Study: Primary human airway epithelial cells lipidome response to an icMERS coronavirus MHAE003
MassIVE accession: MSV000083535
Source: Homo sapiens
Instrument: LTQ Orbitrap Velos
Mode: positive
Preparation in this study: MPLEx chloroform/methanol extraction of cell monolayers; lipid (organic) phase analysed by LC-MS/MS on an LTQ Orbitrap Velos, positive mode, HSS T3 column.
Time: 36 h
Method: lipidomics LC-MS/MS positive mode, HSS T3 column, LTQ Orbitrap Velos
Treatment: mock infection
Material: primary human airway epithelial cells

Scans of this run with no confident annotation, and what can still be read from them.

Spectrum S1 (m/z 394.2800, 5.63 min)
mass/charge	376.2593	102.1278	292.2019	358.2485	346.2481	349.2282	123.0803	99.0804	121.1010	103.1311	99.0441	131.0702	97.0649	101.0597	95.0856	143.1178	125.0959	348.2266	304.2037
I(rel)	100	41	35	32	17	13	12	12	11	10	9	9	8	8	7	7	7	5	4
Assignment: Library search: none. No formula scored well. Low-mass fragments fit 121.1010 C9H13+, 102.1278 C6H16N+, 95.0856 C7H11+.

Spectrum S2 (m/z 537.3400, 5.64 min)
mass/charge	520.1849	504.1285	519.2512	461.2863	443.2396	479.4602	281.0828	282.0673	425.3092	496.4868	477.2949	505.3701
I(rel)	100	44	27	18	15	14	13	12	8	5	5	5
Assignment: Likely siloxane background ion. A better scan would help confirm this.

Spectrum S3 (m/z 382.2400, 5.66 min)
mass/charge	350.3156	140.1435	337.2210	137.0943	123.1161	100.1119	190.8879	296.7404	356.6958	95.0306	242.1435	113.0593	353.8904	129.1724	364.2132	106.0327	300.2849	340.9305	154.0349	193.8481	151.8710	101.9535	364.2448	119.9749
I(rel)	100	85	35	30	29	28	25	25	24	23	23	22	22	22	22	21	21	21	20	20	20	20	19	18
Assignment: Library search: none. No formula scored well. Mass differences fit CH3NO to 337.2210. Low-mass fragments fit 140.1435 C9H18N+, 123.1161 C9H15+, 100.1119 C6H14N+.

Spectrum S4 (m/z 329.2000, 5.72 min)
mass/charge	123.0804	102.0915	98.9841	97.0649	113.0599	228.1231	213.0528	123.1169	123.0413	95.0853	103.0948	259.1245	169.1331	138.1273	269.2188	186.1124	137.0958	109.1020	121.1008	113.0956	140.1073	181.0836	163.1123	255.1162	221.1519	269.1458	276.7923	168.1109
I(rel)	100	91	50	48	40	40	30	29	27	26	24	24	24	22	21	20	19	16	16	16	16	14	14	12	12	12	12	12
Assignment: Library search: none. No formula scored well. Low-mass fragments fit 163.1123 C11H15O+, 138.1273 C9H16N+, 123.1169 C9H15+, 121.1008 C9H13+, 109.1020 C8H13+, 95.0853 C7H11+.

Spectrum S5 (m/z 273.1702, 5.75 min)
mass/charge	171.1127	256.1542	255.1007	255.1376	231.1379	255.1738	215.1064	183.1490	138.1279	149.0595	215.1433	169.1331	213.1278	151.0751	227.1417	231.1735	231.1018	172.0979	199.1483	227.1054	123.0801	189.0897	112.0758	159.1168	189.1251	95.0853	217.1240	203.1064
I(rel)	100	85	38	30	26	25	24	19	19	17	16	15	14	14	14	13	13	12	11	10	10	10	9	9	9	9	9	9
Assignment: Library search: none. No formula scored well. Low-mass fragments fit 138.1279 C9H16N+, 95.0853 C7H11+.

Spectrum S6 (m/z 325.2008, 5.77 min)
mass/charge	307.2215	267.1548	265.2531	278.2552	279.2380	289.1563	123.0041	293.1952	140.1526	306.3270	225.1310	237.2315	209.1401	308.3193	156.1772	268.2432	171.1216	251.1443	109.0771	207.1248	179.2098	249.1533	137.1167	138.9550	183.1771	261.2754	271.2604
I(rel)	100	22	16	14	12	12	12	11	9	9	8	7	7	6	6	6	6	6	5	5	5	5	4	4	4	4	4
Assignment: Ion formula C18H29O5+; adduct and structure open. A better scan would help confirm this. Some main peaks are unassigned, so the spectrum may be mixed.

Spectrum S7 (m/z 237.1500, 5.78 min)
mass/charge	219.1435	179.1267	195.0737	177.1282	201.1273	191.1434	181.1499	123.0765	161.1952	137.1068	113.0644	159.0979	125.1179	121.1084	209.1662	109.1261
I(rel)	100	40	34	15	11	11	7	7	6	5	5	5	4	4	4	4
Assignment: Tentative composition C14H21O3+. A better scan would help confirm this. Some main peaks are unassigned, so the spectrum may be mixed.

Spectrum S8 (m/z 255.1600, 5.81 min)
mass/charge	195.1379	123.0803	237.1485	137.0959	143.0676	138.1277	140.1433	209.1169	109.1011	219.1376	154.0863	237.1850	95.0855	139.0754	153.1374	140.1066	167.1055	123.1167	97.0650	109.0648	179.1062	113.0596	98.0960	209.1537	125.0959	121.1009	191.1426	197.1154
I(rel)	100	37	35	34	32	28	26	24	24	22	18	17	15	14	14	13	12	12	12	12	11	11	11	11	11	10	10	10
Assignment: Tentative composition C14H23O4+.
Annotated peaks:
m/z 237.1485 C14H21O3+ (H2O lost)
m/z 219.1376 C14H19O2+ (2 H2O lost)
m/z 209.1537 C13H21O2+ (CH2O2 lost)
m/z 209.1169 C12H17O3+ (C2H6O lost)
m/z 195.1379 C12H19O2+ (C2H4O2 lost)
m/z 191.1426 C13H19O+ (CH2O2 + H2O lost)
m/z 179.1062 C11H15O2+ (C3H8O2 lost)
m/z 167.1055 C10H15O2+ (C4H8O2 lost)
m/z 139.0754 C8H11O2+
m/z 137.0959 C9H13O+
m/z 125.0959 C8H13O+
m/z 123.1167 C9H15+
m/z 123.0803 C8H11O+
m/z 121.1009 C9H13+
m/z 113.0596 C6H9O2+
m/z 109.1011 C8H13+
m/z 109.0648 C7H9O+
m/z 97.0650 C6H9O+
m/z 95.0855 C7H11+

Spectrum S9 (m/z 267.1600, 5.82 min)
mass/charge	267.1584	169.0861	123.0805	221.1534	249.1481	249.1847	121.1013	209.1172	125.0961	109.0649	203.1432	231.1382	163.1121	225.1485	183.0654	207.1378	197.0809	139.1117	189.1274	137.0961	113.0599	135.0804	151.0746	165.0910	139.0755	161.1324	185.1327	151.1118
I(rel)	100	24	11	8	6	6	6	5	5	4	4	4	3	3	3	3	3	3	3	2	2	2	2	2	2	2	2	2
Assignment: Ion C15H23O4+, likely [M+H]+ of C15H22O4; structure open.
Annotated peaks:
m/z 267.1584 C15H23O4+ precursor
m/z 249.1481 C15H21O3+ (H2O lost)
m/z 231.1382 C15H19O2+ (2 H2O lost)
m/z 225.1485 C13H21O3+ (C2H2O lost)
m/z 221.1534 C14H21O2+ (CH2O2 lost)
m/z 209.1172 C12H17O3+ (C3H6O lost)
m/z 207.1378 C13H19O2+ (C2H4O2 lost)
m/z 203.1432 C14H19O+ (CH2O2 + H2O lost)
m/z 197.0809 C10H13O4+ (C5H10 lost)
m/z 189.1274 C13H17O+ (C2H6O3 lost)
m/z 185.1327 C14H17+ (CH6O4 lost)
m/z 183.0654 C9H11O4+ (C6H12 lost)
m/z 169.0861 C9H13O3+ (C6H10O lost)
m/z 165.0910 C10H13O2+
m/z 163.1121 C11H15O+
m/z 161.1324 C12H17+
m/z 151.1118 C10H15O+
m/z 151.0746 C9H11O2+
m/z 139.1117 C9H15O+
m/z 139.0755 C8H11O2+
m/z 137.0961 C9H13O+
m/z 135.0804 C9H11O+
m/z 125.0961 C8H13O+
m/z 123.0805 C8H11O+
m/z 121.1013 C9H13+
m/z 113.0599 C6H9O2+
m/z 109.0649 C7H9O+

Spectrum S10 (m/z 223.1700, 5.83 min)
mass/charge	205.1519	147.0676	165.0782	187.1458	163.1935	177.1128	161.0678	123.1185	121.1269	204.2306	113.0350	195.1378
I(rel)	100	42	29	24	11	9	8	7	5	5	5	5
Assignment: Tentative composition C14H23O2+. A better scan would help confirm this. Some main peaks are unassigned, so the spectrum may be mixed.

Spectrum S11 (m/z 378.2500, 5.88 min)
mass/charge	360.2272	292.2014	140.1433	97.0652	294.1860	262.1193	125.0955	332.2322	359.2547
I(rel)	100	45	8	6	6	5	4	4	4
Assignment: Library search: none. No formula scored well. Low-mass fragments fit 140.1433 C9H18N+, 97.0652 C6H9O+.

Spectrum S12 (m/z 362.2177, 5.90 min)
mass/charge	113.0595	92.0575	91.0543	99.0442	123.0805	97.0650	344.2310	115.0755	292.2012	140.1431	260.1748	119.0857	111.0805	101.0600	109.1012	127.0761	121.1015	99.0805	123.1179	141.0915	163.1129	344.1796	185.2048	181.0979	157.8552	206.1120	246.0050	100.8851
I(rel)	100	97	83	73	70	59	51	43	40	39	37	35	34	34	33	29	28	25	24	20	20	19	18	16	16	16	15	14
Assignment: Tentative composition C17H32NO7+. A better scan would help confirm this.
Annotated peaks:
m/z 141.0915 C8H13O2+
m/z 127.0761 C7H11O2+
m/z 123.1179 C9H15+
m/z 123.0805 C8H11O+
m/z 121.1015 C9H13+
m/z 119.0857 C9H11+
m/z 115.0755 C6H11O2+
m/z 113.0595 C6H9O2+
m/z 111.0805 C7H11O+
m/z 109.1012 C8H13+
m/z 101.0600 C5H9O2+
m/z 99.0805 C6H11O+
m/z 99.0442 C5H7O2+
m/z 97.0650 C6H9O+
m/z 91.0543 C7H7+

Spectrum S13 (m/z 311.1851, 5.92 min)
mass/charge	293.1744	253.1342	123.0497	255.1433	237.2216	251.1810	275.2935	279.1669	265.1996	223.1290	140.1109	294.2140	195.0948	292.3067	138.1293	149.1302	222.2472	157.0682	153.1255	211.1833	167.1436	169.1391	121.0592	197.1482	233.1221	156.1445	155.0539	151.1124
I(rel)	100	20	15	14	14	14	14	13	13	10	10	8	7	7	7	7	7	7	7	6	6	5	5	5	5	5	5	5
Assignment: Tentative composition C17H27O5+. A better scan would help confirm this. Some main peaks are unassigned, so the spectrum may be mixed.

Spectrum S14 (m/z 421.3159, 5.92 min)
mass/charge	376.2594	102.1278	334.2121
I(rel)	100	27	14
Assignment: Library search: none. Ranked ion formulas (unconfirmed): C23H41N4O3+ (84% of fragment height). Mass differences fit C2H7N to 376.2594. Low-mass fragments fit 102.1278 C6H16N+.

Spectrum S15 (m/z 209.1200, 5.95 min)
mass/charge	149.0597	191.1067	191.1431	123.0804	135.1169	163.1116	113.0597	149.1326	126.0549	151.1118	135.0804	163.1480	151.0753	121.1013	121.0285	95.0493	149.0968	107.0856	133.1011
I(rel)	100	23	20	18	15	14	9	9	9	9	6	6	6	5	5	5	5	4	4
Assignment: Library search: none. No formula scored well.

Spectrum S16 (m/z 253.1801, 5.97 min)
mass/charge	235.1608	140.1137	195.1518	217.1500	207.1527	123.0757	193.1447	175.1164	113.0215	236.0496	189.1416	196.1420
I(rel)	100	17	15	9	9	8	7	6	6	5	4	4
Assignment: Tentative composition C15H25O3+. A better scan would help confirm this. Some main peaks are unassigned, so the spectrum may be mixed.

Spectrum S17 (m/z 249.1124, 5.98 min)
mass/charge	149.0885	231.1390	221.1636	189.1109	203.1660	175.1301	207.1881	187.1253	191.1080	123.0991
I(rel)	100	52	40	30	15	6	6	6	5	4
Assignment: Tentative composition C14H17O4+. A better scan would help confirm this. Some main peaks are unassigned, so the spectrum may be mixed.

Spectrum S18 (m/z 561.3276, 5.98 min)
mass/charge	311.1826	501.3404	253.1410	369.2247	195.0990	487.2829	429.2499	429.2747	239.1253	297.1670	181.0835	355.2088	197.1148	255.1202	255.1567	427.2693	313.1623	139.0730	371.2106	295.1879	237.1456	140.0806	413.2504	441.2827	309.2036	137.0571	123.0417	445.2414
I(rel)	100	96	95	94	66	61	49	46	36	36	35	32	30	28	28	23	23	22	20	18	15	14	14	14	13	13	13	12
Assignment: Tentative composition C26H50NaO11+.
Annotated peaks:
m/z 445.2414 C20H38NaO9+
m/z 413.2504 C20H38NaO7+
m/z 369.2247 C18H34NaO6+
m/z 355.2088 C17H32NaO6+
m/z 313.1623 C14H26NaO6+
m/z 311.1826 C15H28NaO5+
m/z 309.2036 C16H30NaO4+
m/z 297.1670 C14H26NaO5+
m/z 295.1879 C15H28NaO4+
m/z 255.1567 C12H24NaO4+
m/z 255.1202 C11H20NaO5+
m/z 253.1410 C12H22NaO4+
m/z 239.1253 C11H20NaO4+
m/z 237.1456 C12H22NaO3+
m/z 197.1148 C9H18NaO3+
m/z 195.0990 C9H16NaO3+
m/z 181.0835 C8H14NaO3+
m/z 139.0730 C6H12NaO2+
m/z 137.0571 C6H10NaO2+
m/z 123.0417 C5H8NaO2+

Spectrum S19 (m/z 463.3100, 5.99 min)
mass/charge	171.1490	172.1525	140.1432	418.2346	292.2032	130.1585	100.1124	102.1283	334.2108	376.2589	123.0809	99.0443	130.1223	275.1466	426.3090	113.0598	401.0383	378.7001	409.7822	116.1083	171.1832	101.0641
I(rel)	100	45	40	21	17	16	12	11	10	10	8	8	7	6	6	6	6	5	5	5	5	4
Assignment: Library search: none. No formula scored well. Low-mass fragments fit 140.1432 C9H18N+, 130.1585 C8H20N+, 123.0809 C8H11O+, 102.1283 C6H16N+, 100.1124 C6H14N+.
